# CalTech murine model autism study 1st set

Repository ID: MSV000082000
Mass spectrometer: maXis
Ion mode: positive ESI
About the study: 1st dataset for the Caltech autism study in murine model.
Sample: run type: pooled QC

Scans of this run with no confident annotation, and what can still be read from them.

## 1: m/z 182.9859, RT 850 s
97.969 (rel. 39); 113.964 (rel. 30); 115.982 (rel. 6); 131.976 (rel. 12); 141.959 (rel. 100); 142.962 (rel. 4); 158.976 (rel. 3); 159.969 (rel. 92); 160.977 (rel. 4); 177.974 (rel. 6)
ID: Likely inorganic or metal-containing ion.

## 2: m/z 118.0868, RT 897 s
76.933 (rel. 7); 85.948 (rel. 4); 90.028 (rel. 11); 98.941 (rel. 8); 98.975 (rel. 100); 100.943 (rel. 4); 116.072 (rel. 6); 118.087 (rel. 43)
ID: Tentative composition C5H12NO2+. This scan alone may not settle the call. Much of the strong signal is not assigned to this ion.

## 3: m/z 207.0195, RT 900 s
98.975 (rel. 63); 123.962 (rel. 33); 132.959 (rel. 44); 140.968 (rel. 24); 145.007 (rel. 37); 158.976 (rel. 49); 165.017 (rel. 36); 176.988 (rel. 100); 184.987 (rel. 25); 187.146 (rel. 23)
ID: Not annotated.
